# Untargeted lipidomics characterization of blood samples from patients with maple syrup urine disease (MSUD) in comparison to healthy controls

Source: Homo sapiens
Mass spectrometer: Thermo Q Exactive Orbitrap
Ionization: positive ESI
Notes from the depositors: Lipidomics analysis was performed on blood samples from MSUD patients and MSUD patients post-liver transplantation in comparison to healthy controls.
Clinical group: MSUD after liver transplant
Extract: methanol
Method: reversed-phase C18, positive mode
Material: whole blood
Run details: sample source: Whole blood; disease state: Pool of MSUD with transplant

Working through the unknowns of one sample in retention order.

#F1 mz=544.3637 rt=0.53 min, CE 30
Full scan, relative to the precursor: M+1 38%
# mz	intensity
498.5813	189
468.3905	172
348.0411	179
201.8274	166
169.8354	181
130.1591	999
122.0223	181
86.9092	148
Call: Candidate ion formulas, none certain: C32H50NO6+, score 0.21. Fragments with one fitting formula: 130.1591 C8H20N+.

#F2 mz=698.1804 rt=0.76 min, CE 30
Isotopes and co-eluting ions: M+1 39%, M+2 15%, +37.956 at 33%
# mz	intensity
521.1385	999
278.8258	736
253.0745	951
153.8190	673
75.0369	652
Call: Best ion formula, uncertain: C34H37NO11PS+.

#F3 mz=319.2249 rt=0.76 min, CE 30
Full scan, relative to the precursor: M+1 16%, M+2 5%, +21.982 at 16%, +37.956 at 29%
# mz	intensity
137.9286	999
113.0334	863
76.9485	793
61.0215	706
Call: Ion formula C18H32NaO3+; adduct and structure open. Another ion of the same compound would help confirm this. Much of the strong signal is not assigned to this ion.

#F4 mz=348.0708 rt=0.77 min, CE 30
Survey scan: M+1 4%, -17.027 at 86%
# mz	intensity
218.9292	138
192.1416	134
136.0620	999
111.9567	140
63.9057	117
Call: Best ion formula, uncertain: C10H15N5O7P+.
Chance of each structure for C10H14N5O7P [M+H]+: 2'-Adenylic acid, Nc1ncnc2c1ncn2C1OC(CO)C(O)C1OP(=O)(O)O: 26%; none of these: 74%

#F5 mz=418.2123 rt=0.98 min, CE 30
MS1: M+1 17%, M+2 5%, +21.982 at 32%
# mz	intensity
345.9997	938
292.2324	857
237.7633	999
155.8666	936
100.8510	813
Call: Best ion formula, uncertain: C18H38KNO5P+. Another ion of the same compound would help confirm this. Much of the strong signal is not assigned to this ion.

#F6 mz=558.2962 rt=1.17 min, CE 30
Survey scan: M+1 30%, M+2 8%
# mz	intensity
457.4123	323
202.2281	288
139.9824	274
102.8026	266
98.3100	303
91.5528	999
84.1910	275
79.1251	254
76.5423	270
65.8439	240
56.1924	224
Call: Ion formula C26H50KNO7P+; adduct and structure open. Another ion of the same compound would help confirm this. Much of the strong signal is not assigned to this ion.

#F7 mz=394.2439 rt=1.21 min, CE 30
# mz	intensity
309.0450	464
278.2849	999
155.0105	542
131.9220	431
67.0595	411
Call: Ion formula C19H38O6P+; adduct and structure open. What was isolated is the M+1 isotope of that ion. The spectrum may be mixed.

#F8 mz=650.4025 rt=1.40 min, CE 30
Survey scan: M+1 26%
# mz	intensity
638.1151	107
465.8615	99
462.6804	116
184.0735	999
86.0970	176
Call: Likely the lipid PC 24:2;O2 (C32H61NO10P, [M]+).
Peak formulas, by exact mass: 184.0735: C5H15NO4P+; 86.0970: C5H12N+
